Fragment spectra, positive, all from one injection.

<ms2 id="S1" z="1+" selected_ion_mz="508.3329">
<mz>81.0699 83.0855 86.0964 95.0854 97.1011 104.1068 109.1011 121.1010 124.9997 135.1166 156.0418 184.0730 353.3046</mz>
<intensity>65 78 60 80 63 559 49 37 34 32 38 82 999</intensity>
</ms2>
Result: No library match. No formula scored well. Low-mass fragments fit 104.1068 C5H14NO+, 97.1011 C7H13+, 95.0854 C7H11+, 86.0964 C5H12N+, 83.0855 C6H11+, 81.0699 C6H9+. Eluted at 5.3 min.

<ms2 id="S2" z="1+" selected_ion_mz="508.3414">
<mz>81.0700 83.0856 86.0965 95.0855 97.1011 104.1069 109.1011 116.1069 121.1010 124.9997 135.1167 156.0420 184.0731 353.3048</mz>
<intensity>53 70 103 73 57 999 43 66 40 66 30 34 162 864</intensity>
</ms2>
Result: Fragments: 353.3048 C22H41O3+, 104.1069 C5H14NO+, 86.0965 C5H12N+. A weak lead: LPC 17:1 or its isomer PC O-17:1, C25H50NO7P, [M+H]+. Eluted at 5.3 min.

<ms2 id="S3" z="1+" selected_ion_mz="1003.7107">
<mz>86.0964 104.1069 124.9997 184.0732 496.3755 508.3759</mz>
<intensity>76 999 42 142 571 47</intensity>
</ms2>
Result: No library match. No formula scored well. Low-mass fragments fit 104.1069 C5H14NO+, 86.0964 C5H12N+. Eluted at 5.3 min.

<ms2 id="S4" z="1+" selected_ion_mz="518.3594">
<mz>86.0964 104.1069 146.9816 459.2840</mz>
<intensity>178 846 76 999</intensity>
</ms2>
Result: Probably LPC O-17:0, C25H54NO6P, as [M+Na]+. Eluted at 5.3 min.

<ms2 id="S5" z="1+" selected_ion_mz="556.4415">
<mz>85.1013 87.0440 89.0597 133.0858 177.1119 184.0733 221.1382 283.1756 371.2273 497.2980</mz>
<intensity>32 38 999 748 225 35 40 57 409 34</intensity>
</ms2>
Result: Assigned ions: 371.2273 C16H35O9+, 177.1119 C8H17O4+, 133.0858 C6H13O3+, 89.0597 C4H9O2+. [M+NH4]+ of C28H58O9; probably Octaethylene glycol monododecyl ether, CCCCCCCCCCCCOCCOCCOCCOCCOCCOCCOCCOCCO or a near isomer. Class: Organooxygen compounds. Eluted at 5.3 min.
Ranked candidates for C28H58O9 [M+NH4]+: Octaethylene glycol monododecyl ether, CCCCCCCCCCCCOCCOCCOCCOCCOCCOCCOCCOCCO 0.74 | other 0.26

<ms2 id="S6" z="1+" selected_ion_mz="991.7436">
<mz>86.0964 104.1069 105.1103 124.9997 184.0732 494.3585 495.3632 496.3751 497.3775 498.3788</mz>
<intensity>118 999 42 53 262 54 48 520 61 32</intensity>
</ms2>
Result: Peaks explained: 104.1069 C5H14NO+, 86.0964 C5H12N+. Tentative composition C50H109N2O12P2+. Eluted at 5.4 min.

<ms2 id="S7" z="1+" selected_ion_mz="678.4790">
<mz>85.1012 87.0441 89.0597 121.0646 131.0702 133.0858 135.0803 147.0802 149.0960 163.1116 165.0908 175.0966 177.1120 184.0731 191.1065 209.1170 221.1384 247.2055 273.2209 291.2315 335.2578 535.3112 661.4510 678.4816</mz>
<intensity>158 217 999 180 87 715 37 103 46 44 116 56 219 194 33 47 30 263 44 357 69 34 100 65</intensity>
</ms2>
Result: Peaks explained: 291.2315 C19H31O2+, 247.2055 C17H27O+, 133.0858 C6H13O3+, 89.0597 C4H9O2+. Tentatively CCCCCCCCCc1ccc(OCCOCCOCCOCCOCCOCCOCCOCCOCCOCCO)cc1 or a related isomer (C35H64O11, [M+NH4]+). Class: Phenol ethers. Eluted at 5.4 min.
Ranked candidates for C35H64O11 [M+NH4]+: CCCCCCCCCc1ccc(OCCOCCOCCOCCOCCOCCOCCOCCOCCOCCO)cc1 0.18 | CCCCCCC(C)(C)c1ccc(OCCOCCOCCOCCOCCOCCOCCOCCOCCOCCO)cc1 0.14 | CC(C)CC(C)CC(C)c1ccc(OCCOCCOCCOCCOCCOCCOCCOCCOCCOCCO)cc1 0.06 | other 0.62

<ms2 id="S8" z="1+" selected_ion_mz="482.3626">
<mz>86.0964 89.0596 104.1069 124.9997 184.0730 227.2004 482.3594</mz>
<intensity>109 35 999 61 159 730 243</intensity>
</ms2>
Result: Fragments: 227.2004 C14H27O2+, 124.9997 C2H6O4P+, 104.1069 C5H14NO+, 86.0964 C5H12N+. Likely formula C24H52NO6P ([M+H]+, ion C24H53NO6P+). Class: Glycerophospholipids. Eluted at 5.4 min.

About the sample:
Organism or sample type: Tunicata
MS platform: 6545 Q-TOF LC/MS
Preparation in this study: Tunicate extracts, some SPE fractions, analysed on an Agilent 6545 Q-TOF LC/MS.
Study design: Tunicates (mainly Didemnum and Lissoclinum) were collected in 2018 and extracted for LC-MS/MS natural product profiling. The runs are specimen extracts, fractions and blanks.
Method: Agilent 6545 Q-TOF LC/MS
Material: tunicate
Project: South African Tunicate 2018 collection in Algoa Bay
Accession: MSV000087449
